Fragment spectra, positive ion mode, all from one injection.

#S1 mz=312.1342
- 213.0658 Th / 1000 [C12H9N2O2+ (loss of C5H9NO)]
- 185.0710 Th / 902 [C11H9N2O+ (loss of C6H9NO2)]
- 266.1285 Th / 440 [C16H16N3O+ (loss of CH2O2)]
- 312.1348 Th / 114 [C17H18N3O3+ (precursor)]
- 213.0425 Th / 37
Interpretation: [M+H]+ of C17H17N3O3, probably CC(C)C(NC(=O)c1cc2c(cn1)[nH]c1ccccc12)C(=O)O. (p = 0.77). Retention 433 s.
Chance of each structure for C17H17N3O3 [M+H]+: CC(C)C(NC(=O)c1cc2c(cn1)[nH]c1ccccc12)C(=O)O 0.77 | something else 0.23

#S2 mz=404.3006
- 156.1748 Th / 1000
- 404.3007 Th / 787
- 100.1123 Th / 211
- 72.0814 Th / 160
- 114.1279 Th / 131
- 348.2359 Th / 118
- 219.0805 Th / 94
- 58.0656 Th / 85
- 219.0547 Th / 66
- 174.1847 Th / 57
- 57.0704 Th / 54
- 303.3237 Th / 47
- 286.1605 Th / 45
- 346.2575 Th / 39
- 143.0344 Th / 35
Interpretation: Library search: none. Tentative formulas, best first: C21H42NO6+, score 0.82. If C21H42NO6+: fragment formulas: 174.1847 C10H24NO+, 156.1748 C10H22N+, 57.0704 C4H9+. Retention 367 s.

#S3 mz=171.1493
- 89.0714 Th / 1000 [C3H9N2O+ (loss of C6H10)]
- 72.0450 Th / 891 [C3H6NO+ (loss of C6H13N)]
- 171.1492 Th / 857 [C9H19N2O+ (precursor)]
- 83.0860 Th / 234 [C6H11+ (loss of C3H8N2O)]
- 55.0549 Th / 95 [C4H7+ (loss of C5H12N2O)]
- 142.1468 Th / 58
- 100.1125 Th / 51 [C6H14N+ (loss of C3H5NO)]
Interpretation: C9H19N2O+; most likely C9H18N2O as [M+H]+. No structure assigned. (p = 0.90). Retention 344 s.
Chance of each structure for C9H18N2O [M+H]+: 3-Cyclohexyl-1,1-dimethylurea, CN(C)C(=O)NC1CCCCC1 0.28 | something else 0.72

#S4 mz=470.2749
- 256.1542 Th / 1000 [C13H22NO4+]
- 470.2744 Th / 294 [C24H40NO8+ (precursor)]
- 214.1435 Th / 119 [C11H20NO3+]
- 428.2641 Th / 117 [C22H38NO7+ (loss of C2H2O)]
- 174.0765 Th / 67 [C7H12NO4+]
- 256.1852 Th / 51
- 102.0553 Th / 46 [C4H8NO2+]
- 97.0327 Th / 32
Interpretation: Best ion formula, uncertain: C24H40NO8+. (p = 0.66). Retention 424 s.

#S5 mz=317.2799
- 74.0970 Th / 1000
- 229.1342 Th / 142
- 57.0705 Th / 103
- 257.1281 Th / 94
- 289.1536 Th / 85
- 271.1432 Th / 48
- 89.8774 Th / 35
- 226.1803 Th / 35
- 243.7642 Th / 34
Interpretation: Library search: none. Tentative formulas, best first: C17H37N2O3+, score 0.42. Small ions: 74.0970 C4H12N+, 57.0705 C4H9+. Retention 435 s.

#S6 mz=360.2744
- 156.1747 Th / 1000 [C10H22N+]
- 360.2741 Th / 821 [C19H38NO5+ (precursor)]
- 114.1279 Th / 226 [C7H16N+]
- 100.1124 Th / 222 [C6H14N+]
- 72.0813 Th / 186 [C4H10N+]
- 304.2112 Th / 94
- 58.0656 Th / 73 [C3H8N+]
Interpretation: Best ion formula, uncertain: C19H38NO5+. (p = 0.66). Retention 398 s.
Chance of each structure for C19H37NO5 [M+H]+: CCCCCC(OCCCC(=O)O)C(NC(=O)OC(C)(C)C)C(C)C 0.25 | CCCCCCC(C)C(COCCCC(=O)O)NC(=O)OC(C)(C)C 0.05 | something else 0.70

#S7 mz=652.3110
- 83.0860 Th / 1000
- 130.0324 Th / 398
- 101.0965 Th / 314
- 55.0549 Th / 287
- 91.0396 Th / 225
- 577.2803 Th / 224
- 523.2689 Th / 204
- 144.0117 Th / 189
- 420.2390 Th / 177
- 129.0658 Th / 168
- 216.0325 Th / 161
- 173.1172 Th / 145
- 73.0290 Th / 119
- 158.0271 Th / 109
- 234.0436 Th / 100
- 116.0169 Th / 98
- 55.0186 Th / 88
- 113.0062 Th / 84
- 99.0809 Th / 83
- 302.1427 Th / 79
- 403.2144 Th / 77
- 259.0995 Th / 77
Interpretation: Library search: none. No formula scored well. Mass differences fit C2H5NO2 to 577.2803, C5H7NO3 to 523.2689. Small ions: 173.1172 C9H17O3+, 129.0658 C5H9N2O2+, 101.0965 C6H13O+, 99.0809 C6H11O+, 91.0396 C3H7O3+, 83.0860 C6H11+, 73.0290 C3H5O2+, 55.0549 C4H7+. Retention 365 s.

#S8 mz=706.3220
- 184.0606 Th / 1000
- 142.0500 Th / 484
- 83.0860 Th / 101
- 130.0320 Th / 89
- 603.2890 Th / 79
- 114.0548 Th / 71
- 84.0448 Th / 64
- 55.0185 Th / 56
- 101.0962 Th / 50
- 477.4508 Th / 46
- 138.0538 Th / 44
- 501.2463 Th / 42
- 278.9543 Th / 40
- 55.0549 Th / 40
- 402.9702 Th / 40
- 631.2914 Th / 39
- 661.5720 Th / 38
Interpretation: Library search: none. No formula scored well. Small ions: 142.0500 C6H8NO3+, 114.0548 C5H8NO2+, 84.0448 C4H6NO+, 83.0860 C6H11+, 55.0185 C3H3O+. Retention 416 s.

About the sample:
Sample origin: Escherichia coli
Instrument: Q Exactive HF
Preparation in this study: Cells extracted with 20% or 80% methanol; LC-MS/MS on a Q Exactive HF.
Extract: 80% methanol
Genotype: cutA deletion
Title: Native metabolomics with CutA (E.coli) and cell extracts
